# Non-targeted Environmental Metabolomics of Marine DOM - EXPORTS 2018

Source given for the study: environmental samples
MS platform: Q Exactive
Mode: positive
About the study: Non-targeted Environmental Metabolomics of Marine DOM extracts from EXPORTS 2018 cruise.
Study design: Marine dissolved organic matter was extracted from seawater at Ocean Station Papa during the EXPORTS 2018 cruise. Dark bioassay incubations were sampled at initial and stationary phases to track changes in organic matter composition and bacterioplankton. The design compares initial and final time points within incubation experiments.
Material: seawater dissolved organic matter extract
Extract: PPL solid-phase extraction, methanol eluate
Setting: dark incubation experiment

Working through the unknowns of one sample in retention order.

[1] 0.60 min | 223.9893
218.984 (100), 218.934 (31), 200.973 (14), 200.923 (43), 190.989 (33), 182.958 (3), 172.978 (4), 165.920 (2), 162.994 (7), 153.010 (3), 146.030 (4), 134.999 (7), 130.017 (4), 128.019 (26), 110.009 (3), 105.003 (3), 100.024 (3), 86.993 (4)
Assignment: Likely inorganic or metal-containing ion. This scan alone may not settle the call.

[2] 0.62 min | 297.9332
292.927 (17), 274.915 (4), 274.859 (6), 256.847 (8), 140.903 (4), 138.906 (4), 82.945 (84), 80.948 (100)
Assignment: Likely inorganic or metal-containing ion.

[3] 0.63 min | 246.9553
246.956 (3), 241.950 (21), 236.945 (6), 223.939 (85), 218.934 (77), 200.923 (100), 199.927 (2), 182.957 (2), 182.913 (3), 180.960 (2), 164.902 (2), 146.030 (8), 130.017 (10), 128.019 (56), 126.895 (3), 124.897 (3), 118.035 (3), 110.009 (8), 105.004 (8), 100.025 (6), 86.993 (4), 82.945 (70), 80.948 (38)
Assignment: Likely inorganic or metal-containing ion.

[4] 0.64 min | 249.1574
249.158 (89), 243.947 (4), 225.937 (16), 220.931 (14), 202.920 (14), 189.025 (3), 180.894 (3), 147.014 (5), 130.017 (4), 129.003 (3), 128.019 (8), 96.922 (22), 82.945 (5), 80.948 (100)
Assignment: Composition C12H22N2NaO2+; not identified further. This ion alone may not settle the call. Much of the strong signal is not assigned to this ion.

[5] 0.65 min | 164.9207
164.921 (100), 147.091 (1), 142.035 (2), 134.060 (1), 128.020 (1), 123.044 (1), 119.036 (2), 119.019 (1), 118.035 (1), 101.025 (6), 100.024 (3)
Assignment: No confident formula. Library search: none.

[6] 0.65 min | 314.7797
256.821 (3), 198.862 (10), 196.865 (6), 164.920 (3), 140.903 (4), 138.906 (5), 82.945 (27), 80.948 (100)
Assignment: Likely inorganic or metal-containing ion.

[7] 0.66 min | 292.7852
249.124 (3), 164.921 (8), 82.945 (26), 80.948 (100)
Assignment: Likely inorganic or metal-containing ion.

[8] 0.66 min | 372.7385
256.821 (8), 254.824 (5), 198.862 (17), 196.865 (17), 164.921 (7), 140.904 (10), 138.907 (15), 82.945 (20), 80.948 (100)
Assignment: Likely inorganic or metal-containing ion.

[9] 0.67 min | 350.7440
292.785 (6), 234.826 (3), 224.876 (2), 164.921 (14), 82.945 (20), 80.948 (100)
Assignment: Likely inorganic or metal-containing ion.

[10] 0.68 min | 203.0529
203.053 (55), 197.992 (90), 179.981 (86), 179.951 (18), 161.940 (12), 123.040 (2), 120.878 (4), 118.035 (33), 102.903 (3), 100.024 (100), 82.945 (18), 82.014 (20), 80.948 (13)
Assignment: Ion formula probably C6H12NaO6+. The call may need more than this one scan. Much of the strong signal is not assigned to this ion.

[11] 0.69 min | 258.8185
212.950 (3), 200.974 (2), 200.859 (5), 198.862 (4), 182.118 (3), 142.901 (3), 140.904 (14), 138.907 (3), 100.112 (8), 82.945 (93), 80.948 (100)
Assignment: Likely inorganic or metal-containing ion.

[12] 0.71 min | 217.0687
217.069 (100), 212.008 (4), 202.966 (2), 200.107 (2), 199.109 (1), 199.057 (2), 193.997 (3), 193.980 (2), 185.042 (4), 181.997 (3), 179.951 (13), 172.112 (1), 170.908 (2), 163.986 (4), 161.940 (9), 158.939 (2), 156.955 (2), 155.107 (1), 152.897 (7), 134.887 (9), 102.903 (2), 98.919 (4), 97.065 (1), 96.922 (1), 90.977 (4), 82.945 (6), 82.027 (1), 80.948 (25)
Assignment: Likely inorganic or metal-containing ion.

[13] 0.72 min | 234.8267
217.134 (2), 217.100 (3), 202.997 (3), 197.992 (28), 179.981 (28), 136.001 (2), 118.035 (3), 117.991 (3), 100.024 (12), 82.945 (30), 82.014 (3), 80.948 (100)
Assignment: Likely inorganic or metal-containing ion. This scan alone may not settle the call.

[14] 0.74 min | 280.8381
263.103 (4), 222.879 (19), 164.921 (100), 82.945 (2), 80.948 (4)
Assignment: Likely inorganic or metal-containing ion.

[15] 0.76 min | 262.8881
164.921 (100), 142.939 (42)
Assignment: Likely inorganic or metal-containing ion.

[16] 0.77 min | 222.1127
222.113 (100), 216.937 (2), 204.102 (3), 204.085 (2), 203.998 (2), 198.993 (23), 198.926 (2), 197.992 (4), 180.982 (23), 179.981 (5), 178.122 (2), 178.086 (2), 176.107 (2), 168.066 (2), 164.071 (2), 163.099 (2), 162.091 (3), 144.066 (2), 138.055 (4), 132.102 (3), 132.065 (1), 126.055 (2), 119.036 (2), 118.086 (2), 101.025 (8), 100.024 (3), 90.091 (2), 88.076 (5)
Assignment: Neutral losses: H2O to 204.102, C2H4O2 to 162.091. Ion formula probably C12H16NO3+. This scan alone may not settle the call.

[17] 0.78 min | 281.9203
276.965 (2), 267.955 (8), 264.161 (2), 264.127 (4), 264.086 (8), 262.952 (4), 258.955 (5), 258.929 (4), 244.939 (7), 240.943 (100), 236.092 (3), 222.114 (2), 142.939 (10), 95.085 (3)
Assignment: Likely inorganic or metal-containing ion.

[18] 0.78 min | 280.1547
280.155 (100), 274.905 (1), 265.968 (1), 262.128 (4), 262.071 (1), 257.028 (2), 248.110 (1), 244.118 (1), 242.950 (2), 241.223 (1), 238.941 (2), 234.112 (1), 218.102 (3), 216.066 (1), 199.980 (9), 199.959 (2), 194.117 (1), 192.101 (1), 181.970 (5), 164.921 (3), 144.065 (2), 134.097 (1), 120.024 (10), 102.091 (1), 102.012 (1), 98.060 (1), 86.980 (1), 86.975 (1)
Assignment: Neutral losses: C2H6O to 234.112. Ion formula probably C15H22NO4+. This scan alone may not settle the call.

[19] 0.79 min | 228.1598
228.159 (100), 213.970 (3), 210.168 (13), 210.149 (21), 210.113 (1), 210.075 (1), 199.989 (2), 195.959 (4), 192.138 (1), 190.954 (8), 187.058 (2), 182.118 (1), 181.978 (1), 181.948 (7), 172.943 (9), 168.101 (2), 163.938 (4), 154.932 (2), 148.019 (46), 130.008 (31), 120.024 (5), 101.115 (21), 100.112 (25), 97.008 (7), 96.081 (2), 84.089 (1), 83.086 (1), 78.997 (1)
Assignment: Neutral losses: H2O to 210.149. Composition C12H22NO3+; not identified further. This scan alone may not settle the call.
